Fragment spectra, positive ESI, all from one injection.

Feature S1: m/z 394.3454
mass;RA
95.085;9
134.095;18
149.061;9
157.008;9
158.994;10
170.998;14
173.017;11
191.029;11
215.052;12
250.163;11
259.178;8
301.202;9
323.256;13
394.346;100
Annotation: Ion formula probably C28H44N+. This scan alone may not settle the call. Retention time: 6.9 min.

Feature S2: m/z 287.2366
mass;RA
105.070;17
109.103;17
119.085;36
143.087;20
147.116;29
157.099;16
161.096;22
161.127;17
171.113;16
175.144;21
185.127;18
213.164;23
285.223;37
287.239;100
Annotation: Ion formula C20H31O+; adduct and structure open. Retention time: 6.9 min.

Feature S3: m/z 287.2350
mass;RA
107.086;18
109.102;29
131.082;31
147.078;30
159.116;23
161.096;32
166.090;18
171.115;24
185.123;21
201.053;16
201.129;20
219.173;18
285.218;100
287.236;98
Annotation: Ion formula C20H31O+; adduct and structure open. This scan alone may not settle the call. Retention time: 2.9 min.

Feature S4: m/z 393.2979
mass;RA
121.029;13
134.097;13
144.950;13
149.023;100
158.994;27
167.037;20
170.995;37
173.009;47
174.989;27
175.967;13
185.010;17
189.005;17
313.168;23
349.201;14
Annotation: Ion formula probably C22H42NaO4+. This scan alone may not settle the call. Some main peaks are unassigned, so the spectrum may be mixed. Retention time: 7.1 min.

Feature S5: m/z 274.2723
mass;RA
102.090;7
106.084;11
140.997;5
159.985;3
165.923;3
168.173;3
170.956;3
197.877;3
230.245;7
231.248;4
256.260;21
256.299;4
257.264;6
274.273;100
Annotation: Ion formula probably C16H36NO2+. This scan alone may not settle the call. Retention time: 10.0 min.

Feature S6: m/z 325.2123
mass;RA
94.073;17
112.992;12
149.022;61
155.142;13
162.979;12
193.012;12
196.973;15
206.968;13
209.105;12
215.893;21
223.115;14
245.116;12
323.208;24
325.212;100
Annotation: Ion formula C20H30NaO2+; adduct and structure open. Another ion of the same compound would help confirm this. Some main peaks are unassigned, so the spectrum may be mixed. Retention time: 2.6 min.

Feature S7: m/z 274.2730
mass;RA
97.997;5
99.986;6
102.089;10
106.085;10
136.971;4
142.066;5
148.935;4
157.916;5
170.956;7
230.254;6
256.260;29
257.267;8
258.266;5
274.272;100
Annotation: Ion formula probably C16H36NO2+. Retention time: 5.9 min.

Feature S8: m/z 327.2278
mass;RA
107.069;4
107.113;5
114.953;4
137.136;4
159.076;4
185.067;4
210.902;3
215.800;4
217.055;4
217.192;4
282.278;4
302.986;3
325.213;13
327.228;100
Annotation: Ion formula probably C20H32NaO2+. Another ion of the same compound would help confirm this. Retention time: 2.6 min.

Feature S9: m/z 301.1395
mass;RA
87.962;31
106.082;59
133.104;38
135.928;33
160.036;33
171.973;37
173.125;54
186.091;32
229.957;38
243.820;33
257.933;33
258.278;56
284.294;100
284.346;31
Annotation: Ion formula probably C13H21N2O6+. The call may need more than this one scan. Some main peaks are unassigned, so the spectrum may be mixed. Retention time: 2.1 min.

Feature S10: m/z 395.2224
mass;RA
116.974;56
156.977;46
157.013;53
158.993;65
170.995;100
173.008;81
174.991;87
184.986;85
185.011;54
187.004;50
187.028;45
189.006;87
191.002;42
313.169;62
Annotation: Likely metal adduct ion. (p = 0.71). Retention time: 7.2 min.

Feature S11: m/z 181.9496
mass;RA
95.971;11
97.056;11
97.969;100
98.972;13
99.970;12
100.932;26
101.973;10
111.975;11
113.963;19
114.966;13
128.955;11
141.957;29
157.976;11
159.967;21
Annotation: Likely inorganic or metal-containing ion. This scan alone may not settle the call. (p = 0.78). Retention time: 7.9 min.

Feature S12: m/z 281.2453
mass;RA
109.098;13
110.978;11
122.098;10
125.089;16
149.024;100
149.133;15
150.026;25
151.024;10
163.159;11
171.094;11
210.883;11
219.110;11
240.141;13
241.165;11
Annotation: Fragments with one fitting formula: 149.133 C11H17+. Retention time: 6.7 min.

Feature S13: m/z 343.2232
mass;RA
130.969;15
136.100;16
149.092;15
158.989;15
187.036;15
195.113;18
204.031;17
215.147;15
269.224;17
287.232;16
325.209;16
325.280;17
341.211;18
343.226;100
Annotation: Ion formula probably C20H32NaO3+. Another ion of the same compound would help confirm this. Some main peaks are unassigned, so the spectrum may be mixed. Retention time: 2.4 min.

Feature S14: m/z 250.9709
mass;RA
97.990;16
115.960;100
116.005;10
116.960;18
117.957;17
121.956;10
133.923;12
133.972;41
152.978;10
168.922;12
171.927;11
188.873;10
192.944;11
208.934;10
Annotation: Candidate ion formulas, none certain: C7H8ClN2O2S2+ (score 0.19, explains 50%). Retention time: 3.9 min.

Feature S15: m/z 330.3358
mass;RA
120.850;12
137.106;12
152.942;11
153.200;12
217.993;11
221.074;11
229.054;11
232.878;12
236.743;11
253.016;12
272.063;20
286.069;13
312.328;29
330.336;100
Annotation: Ion formula probably C20H44NO2+. Some main peaks are unassigned, so the spectrum may be mixed. Retention time: 2.3 min.

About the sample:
Species: Homo sapiens
Mass spectrometer: maXis
Study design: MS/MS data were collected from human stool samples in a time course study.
Method: maXis instrument, MS/MS
Material: stool
Study: Human Stool Study from Human Stool
